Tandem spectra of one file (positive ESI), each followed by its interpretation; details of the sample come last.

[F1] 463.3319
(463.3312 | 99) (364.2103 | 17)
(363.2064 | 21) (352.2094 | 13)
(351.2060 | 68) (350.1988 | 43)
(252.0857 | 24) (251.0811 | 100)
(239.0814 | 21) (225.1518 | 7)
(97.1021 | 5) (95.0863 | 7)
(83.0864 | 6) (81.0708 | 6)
Tentatively 1,4-bis(octylamino)anthracene-9,10-dione, CCCCCCCCNc1ccc(NCCCCCCCC)c2c1C(=O)c1ccccc1C2=O or a related isomer (C30H42N2O2, [M+H]+). Likely class: Anthracenes. Retention 9.3 min.
Candidates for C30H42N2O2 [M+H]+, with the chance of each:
1,4-bis(octylamino)anthracene-9,10-dione, CCCCCCCCNc1ccc(NCCCCCCCC)c2c1C(=O)c1ccccc1C2=O (26%)
1,4-bis(2-ethylhexylamino)anthracene-9,10-dione, CCCCC(CC)CNc1ccc(NCC(CC)CCCC)c2c1C(=O)c1ccccc1C2=O (26%)
other (48%)
Peak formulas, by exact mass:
463.3312 = precursor
363.2064 = C23H27N2O2+
351.2060 = C22H27N2O2+
350.1988 = C22H26N2O2+•
251.0811 = C15H11N2O2+
239.0814 = C14H11N2O2+
97.1021 = C7H13+
95.0863 = C7H11+
83.0864 = C6H11+
81.0708 = C6H9+

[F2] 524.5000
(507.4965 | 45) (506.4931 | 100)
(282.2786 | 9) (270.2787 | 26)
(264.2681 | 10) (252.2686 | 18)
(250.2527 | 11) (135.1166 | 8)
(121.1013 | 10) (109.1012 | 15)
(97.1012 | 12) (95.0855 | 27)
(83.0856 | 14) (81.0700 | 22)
Probably Cer 33:1;O2, C33H65NO3, as [M+H]+. This scan alone may not settle the call. Retention 9.4 min.
Peak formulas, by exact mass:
506.4931 = C33H64NO2+
282.2786 = C18H36NO+
270.2787 = C17H36NO+
264.2681 = C18H34N+
252.2686 = C17H34N+
250.2527 = C17H32N+
109.1012 = C8H13+
97.1012 = C7H13+
95.0855 = C7H11+
83.0856 = C6H11+
81.0700 = C6H9+

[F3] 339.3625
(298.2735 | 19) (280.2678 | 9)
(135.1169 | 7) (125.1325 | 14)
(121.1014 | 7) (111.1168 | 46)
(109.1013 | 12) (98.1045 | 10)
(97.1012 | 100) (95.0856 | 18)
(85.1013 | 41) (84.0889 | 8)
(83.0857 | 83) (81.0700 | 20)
Ion C23H47O+, likely [M+H]+ of C23H46O; structure open. Retention 9.4 min.
Peak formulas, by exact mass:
125.1325 = C9H17+
111.1168 = C8H15+
109.1013 = C8H13+
97.1012 = C7H13+
95.0856 = C7H11+
85.1013 = C6H13+
83.0857 = C6H11+
81.0700 = C6H9+

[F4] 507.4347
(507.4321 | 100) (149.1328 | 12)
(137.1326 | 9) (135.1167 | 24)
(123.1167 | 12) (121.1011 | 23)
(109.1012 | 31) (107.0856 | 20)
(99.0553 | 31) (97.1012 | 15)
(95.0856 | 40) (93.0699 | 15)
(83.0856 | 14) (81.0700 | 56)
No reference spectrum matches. Formula candidates: C27H59N2O6+ (score 0.09, explains 93%). Low-mass fragments fit 149.1328 C11H17+, 137.1326 C10H17+, 109.1012 C8H13+, 107.0856 C8H11+, 99.0553 C4H7N2O+, 97.1012 C7H13+, 95.0856 C7H11+, 93.0699 C7H9+, 83.0856 C6H11+, 81.0700 C6H9+. Retention 9.3 min.

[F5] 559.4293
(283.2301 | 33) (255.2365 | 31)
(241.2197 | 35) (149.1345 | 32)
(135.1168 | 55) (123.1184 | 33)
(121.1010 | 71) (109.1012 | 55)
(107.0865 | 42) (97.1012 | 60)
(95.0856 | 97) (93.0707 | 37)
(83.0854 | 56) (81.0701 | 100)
Ion C33H60NaO5+, likely [M+Na]+ of C33H60O5; structure open. Likely class: Glycerolipids. Retention 9.4 min.
Peak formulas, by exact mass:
109.1012 = C8H13+
107.0865 = C8H11+
97.1012 = C7H13+
95.0856 = C7H11+
93.0707 = C7H9+
83.0854 = C6H11+
81.0701 = C6H9+

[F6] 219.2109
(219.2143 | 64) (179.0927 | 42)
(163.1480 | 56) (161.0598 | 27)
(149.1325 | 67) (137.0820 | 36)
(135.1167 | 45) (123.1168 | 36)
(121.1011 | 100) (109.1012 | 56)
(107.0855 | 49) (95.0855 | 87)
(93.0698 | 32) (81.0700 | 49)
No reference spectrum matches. Formula candidates: C16H27+ (score 0.59, explains 73%). Assuming C16H27+: main product ions: 163.1480 C12H19+, 149.1325 C11H17+, 109.1012 C8H13+, 107.0855 C8H11+, 95.0855 C7H11+, 93.0698 C7H9+, 81.0700 C6H9+. Mass differences fit C4H8 to 163.1480. Retention 9.3 min.

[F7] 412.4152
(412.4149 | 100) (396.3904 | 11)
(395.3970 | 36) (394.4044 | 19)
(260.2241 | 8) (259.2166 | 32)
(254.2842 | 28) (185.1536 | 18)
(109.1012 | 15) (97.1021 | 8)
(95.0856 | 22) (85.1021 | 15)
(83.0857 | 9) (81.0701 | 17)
Tentative composition C26H54NO2+. Retention 9.3 min.
Candidates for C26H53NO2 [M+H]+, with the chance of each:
NAE 24:0, CCCCCCCCCCCCCCCCCCCCCCCC(=O)NCCO (25%)
other (75%)
Peak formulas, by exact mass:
412.4149 = precursor
394.4044 = C26H52NO+
254.2842 = C17H36N+
185.1536 = C11H21O2+
109.1012 = C8H13+
97.1021 = C7H13+
95.0856 = C7H11+
85.1021 = C6H13+
83.0857 = C6H11+
81.0701 = C6H9+

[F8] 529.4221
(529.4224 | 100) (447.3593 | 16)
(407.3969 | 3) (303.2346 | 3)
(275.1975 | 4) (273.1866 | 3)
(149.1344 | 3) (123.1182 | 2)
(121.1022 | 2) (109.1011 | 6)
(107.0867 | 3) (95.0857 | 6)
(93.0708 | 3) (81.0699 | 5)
Tentative composition C32H58NaO4+. Retention 9.3 min.
Peak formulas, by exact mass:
529.4224 = precursor
275.1975 = C16H28NaO2+
273.1866 = C18H25O2+
109.1011 = C8H13+
95.0857 = C7H11+
93.0708 = C7H9+
81.0699 = C6H9+

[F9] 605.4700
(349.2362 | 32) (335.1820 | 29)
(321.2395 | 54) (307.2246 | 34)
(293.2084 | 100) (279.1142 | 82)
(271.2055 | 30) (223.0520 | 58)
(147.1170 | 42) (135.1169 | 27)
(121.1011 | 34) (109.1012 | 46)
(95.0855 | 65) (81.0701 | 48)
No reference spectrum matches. No formula scored well. Low-mass fragments fit 147.1170 C11H15+, 109.1012 C8H13+, 95.0855 C7H11+, 81.0701 C6H9+. Retention 9.2 min.

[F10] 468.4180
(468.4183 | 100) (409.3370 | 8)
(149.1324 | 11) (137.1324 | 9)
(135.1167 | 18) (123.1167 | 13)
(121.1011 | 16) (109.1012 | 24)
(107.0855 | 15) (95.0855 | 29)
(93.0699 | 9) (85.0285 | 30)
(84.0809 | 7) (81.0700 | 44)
Tentative composition C32H54NO+. Retention 9.3 min.
Candidates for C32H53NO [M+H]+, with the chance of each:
C=C(C)C1CCC2(C)CCC3(C)C(CCC4C5(C)CCC(NC(C)=O)C(C)(C)C5CCC43C)C12 (in silico) (7%)
CC(=O)N(CC=C(C)CCC=C(C)CCC=C(C)C)CC=C(C)CCC=C(C)CCC=C(C)C (4%)
other (89%)
Peak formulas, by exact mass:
468.4183 = precursor
149.1324 = C11H17+
137.1324 = C10H17+
109.1012 = C8H13+
107.0855 = C8H11+
95.0855 = C7H11+
93.0699 = C7H9+
84.0809 = C5H10N+
81.0700 = C6H9+

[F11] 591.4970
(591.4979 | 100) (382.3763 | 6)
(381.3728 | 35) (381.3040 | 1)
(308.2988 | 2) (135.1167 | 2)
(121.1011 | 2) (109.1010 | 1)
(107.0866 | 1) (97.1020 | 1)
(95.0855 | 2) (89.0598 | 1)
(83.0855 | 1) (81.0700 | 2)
Tentative composition C35H68NaO5+. Retention 9.3 min.
Peak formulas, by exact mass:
591.4979 = precursor
381.3728 = C25H49O2+
109.1010 = C8H13+
95.0855 = C7H11+
81.0700 = C6H9+

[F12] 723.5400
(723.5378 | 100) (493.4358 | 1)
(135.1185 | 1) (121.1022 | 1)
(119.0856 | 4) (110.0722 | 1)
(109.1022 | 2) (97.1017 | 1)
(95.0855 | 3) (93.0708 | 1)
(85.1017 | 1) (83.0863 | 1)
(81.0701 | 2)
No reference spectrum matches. No formula scored well. Low-mass fragments fit 119.0856 C9H11+, 97.1017 C7H13+, 95.0855 C7H11+, 93.0708 C7H9+, 85.1017 C6H13+, 83.0863 C6H11+, 81.0701 C6H9+. Retention 9.4 min.

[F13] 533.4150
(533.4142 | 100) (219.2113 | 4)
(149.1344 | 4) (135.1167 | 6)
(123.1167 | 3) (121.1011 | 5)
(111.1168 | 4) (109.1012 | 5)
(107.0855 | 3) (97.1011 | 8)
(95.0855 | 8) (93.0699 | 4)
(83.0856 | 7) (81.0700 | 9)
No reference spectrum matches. No formula scored well. Low-mass fragments fit 111.1168 C8H15+, 109.1012 C8H13+, 107.0855 C8H11+, 97.1011 C7H13+, 95.0855 C7H11+, 93.0699 C7H9+, 83.0856 C6H11+, 81.0700 C6H9+. Retention 9.3 min.

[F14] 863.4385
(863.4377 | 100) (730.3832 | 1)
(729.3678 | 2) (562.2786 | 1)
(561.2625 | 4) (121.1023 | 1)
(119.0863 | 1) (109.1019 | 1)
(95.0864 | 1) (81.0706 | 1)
Tentative composition C43H68NaO16+. This scan alone may not settle the call. Retention 9.4 min.
Peak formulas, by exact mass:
863.4377 = precursor
562.2786 = C30H42O10+•
119.0863 = C9H11+
109.1019 = C8H13+
95.0864 = C7H11+
81.0706 = C6H9+

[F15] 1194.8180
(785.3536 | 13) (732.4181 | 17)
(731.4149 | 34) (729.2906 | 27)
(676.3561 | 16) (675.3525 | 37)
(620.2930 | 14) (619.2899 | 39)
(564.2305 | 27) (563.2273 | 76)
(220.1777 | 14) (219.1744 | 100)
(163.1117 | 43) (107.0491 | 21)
Likely Antioxidant 1010, CC(C)(C)c1cc(CCC(=O)OCC(COC(=O)CCc2cc(C(C)(C)C)c(O)c(C(C)(C)C)c2)(COC(=O)CCc2cc(C(C)(C)C)c(O)c(C(C)(C)C)c2)COC(=O)CCc2cc(C(C)(C)C)c(O)c(C(C)(C)C)c2)cc(C(C)(C)C)c1O (C73H108O12, [M+NH4]+). Retention 9.3 min.
Candidates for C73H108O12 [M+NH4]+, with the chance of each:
Antioxidant 1010, CC(C)(C)c1cc(CCC(=O)OCC(COC(=O)CCc2cc(C(C)(C)C)c(O)c(C(C)(C)C)c2)(COC(=O)CCc2cc(C(C)(C)C)c(O)c(C(C)(C)C)c2)COC(=O)CCc2cc(C(C)(C)C)c(O)c(C(C)(C)C)c2)cc(C(C)(C)C)c1O (83%)
other (17%)
Peak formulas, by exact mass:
785.3536 = C45H53O12+
731.4149 = C44H59O9+
729.2906 = C41H45O12+
675.3525 = C40H51O9+
219.1744 = C15H23O+ (piece *Cc1cc(C(C)(C)C)c(O)c(C(C)(C)C)c1)
163.1117 = C11H15O+
107.0491 = C7H7O+ hydroxybenzyl

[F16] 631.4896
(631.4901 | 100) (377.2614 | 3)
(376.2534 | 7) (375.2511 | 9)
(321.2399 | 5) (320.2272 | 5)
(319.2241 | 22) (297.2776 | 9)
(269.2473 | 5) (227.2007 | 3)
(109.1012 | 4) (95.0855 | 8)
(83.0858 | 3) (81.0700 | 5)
Tentative composition C37H68NaO6+. Retention 9.3 min.
Peak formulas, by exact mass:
631.4901 = precursor
375.2511 = C21H36NaO4+
321.2399 = C18H34NaO3+
319.2241 = C18H32NaO3+
297.2776 = C19H37O2+
269.2473 = C17H33O2+
227.2007 = C14H27O2+
109.1012 = C8H13+
95.0855 = C7H11+
83.0858 = C6H11+
81.0700 = C6H9+

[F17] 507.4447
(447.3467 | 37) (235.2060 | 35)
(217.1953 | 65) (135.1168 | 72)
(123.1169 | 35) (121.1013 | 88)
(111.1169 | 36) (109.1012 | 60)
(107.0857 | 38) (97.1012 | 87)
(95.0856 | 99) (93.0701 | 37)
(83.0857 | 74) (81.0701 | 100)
Ion C32H59O4+, likely [M+H-H2O]+ of C32H60O5; structure open. Likely class: Glycerolipids. Retention 9.2 min.
Peak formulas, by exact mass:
235.2060 = C16H27O+
217.1953 = C16H25+
111.1169 = C8H15+
109.1012 = C8H13+
107.0857 = C8H11+
97.1012 = C7H13+
95.0856 = C7H11+
93.0701 = C7H9+
83.0857 = C6H11+
81.0701 = C6H9+

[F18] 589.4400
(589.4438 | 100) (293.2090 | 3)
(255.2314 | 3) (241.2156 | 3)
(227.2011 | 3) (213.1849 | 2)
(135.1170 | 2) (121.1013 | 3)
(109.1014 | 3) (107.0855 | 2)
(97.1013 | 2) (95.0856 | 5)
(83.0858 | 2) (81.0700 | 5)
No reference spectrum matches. Formula candidates: C31H61N2O8+ (score 0.14, explains 92%). Low-mass fragments fit 109.1014 C8H13+, 107.0855 C8H11+, 97.1013 C7H13+, 95.0856 C7H11+, 83.0858 C6H11+, 81.0700 C6H9+. Retention 9.2 min.

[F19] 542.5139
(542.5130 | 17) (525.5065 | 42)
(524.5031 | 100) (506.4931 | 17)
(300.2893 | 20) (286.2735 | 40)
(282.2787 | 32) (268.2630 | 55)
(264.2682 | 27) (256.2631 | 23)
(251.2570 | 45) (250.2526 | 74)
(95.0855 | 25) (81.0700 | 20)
Ion C33H68NO4+, likely [M+H]+ of C33H67NO4; structure open. Likely class: Sphingolipids. Retention 9.3 min.
Peak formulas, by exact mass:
542.5130 = precursor
524.5031 = C33H66NO3+
506.4931 = C33H64NO2+
300.2893 = C18H38NO2+
286.2735 = C17H36NO2+
282.2787 = C18H36NO+
268.2630 = C17H34NO+
264.2682 = C18H34N+
256.2631 = C16H34NO+
250.2526 = C17H32N+
95.0855 = C7H11+
81.0700 = C6H9+

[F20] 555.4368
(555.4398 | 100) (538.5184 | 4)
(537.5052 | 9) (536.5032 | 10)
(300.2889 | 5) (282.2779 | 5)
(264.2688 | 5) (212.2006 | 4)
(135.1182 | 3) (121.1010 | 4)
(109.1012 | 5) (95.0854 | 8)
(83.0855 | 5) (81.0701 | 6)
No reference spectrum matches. No formula scored well. Low-mass fragments fit 109.1012 C8H13+, 95.0854 C7H11+, 83.0855 C6H11+, 81.0701 C6H9+. Retention 9.3 min.

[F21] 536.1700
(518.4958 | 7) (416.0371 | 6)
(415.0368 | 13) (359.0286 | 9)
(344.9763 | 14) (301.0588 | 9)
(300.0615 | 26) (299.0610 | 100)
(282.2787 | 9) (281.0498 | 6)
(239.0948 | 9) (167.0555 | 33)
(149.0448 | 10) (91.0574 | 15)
Reads as siloxane background ion. Retention 9.3 min.

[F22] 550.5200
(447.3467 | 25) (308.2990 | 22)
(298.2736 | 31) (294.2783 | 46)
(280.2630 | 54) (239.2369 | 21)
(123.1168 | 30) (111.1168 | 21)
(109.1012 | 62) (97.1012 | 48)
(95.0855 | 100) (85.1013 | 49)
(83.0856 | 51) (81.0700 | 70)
Tentative composition C35H68NO3+. Another ion of the same compound would help confirm this. Retention 9.3 min.
Peak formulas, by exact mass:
298.2736 = C18H36NO2+
294.2783 = C19H36NO+
280.2630 = C18H34NO+
239.2369 = C16H31O+
111.1168 = C8H15+
109.1012 = C8H13+
97.1012 = C7H13+
95.0855 = C7H11+
85.1013 = C6H13+
83.0856 = C6H11+
81.0700 = C6H9+

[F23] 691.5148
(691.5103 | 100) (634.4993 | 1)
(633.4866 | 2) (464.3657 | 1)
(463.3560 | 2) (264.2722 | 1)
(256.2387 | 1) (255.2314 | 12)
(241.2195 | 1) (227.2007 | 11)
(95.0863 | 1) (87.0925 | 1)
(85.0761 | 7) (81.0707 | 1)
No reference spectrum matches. No formula scored well. Low-mass fragments fit 95.0863 C7H11+, 87.0925 C4H11N2+, 85.0761 C4H9N2+, 81.0707 C6H9+. Retention 9.3 min.

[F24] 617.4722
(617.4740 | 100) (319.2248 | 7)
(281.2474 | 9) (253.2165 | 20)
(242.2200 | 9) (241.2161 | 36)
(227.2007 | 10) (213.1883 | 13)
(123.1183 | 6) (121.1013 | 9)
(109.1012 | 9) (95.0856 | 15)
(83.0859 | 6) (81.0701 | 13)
Tentative composition C36H66NaO6+. Retention 9.2 min.
Peak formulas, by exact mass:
617.4740 = precursor
319.2248 = C18H32NaO3+
281.2474 = C18H33O2+
253.2165 = C16H29O2+
241.2161 = C15H29O2+
227.2007 = C14H27O2+
109.1012 = C8H13+
95.0856 = C7H11+
83.0859 = C6H11+
81.0701 = C6H9+

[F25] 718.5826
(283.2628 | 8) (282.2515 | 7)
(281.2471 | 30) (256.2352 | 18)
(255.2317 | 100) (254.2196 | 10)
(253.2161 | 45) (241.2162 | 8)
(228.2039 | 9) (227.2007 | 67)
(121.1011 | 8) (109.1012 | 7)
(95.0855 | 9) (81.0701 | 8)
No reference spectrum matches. Formula candidates: C40H80NO9+ (score 0.61, explains 79%). Top candidate: [M+H]+ of C40H79NO9. Assuming C40H80NO9+: fragments: 283.2628 C18H35O2+, 281.2471 C18H33O2+, 255.2317 C16H31O2+, 253.2161 C16H29O2+, 241.2162 C15H29O2+, 227.2007 C14H27O2+, 109.1012 C8H13+, 95.0855 C7H11+, 81.0701 C6H9+. Retention 9.4 min.

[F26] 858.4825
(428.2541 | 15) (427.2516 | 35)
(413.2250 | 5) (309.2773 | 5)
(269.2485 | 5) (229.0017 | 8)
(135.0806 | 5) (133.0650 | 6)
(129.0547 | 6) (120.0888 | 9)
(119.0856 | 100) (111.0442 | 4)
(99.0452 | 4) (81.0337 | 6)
Tentative composition C43H72NO16+. Another ion of the same compound would help confirm this. Retention 9.4 min.
Peak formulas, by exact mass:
413.2250 = C32H29+
309.2773 = C20H37O2+
269.2485 = C17H33O2+
135.0806 = C9H11O+
133.0650 = C9H9O+
129.0547 = C6H9O3+
119.0856 = C9H11+
111.0442 = C6H7O2+
81.0337 = C5H5O+

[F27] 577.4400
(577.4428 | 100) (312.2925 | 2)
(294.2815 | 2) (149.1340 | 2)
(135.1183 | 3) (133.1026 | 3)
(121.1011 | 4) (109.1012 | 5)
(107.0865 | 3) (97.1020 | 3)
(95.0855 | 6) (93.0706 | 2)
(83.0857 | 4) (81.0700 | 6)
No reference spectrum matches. No formula scored well. Low-mass fragments fit 109.1012 C8H13+, 107.0865 C8H11+, 97.1020 C7H13+, 95.0855 C7H11+, 93.0706 C7H9+, 83.0857 C6H11+, 81.0700 C6H9+. Retention 9.3 min.

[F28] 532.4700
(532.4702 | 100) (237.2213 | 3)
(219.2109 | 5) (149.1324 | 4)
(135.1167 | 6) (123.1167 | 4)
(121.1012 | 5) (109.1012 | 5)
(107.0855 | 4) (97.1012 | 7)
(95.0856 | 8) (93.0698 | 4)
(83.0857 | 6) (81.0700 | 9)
A weak lead: Cer 32:1;O2, C32H63NO3, [M+Na]+. Another ion of the same compound would help confirm this. Retention 9.4 min.
Peak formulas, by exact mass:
532.4702 = precursor
237.2213 = C16H29O+
219.2109 = C16H27+
149.1324 = C11H17+
109.1012 = C8H13+
107.0855 = C8H11+
97.1012 = C7H13+
95.0856 = C7H11+
93.0698 = C7H9+
83.0857 = C6H11+
81.0700 = C6H9+

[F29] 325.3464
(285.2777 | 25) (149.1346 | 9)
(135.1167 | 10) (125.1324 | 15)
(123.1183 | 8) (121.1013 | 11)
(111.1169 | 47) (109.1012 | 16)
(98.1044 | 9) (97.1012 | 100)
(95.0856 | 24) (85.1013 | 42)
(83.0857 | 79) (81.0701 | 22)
A weak lead: FOH 22:1, C22H44O, [M+H]+. Retention 9.2 min.
Peak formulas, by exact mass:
125.1324 = C9H17+
111.1169 = C8H15+
109.1012 = C8H13+
97.1012 = C7H13+
95.0856 = C7H11+
85.1013 = C6H13+
83.0857 = C6H11+
81.0701 = C6H9+

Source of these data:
The study covers: Homo sapiens, Propionibacterium acnes
Acquired on: Q Exactive
Preparation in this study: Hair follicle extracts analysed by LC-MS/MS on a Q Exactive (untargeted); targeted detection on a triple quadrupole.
Dataset: hair follicles propimycin detection
Repository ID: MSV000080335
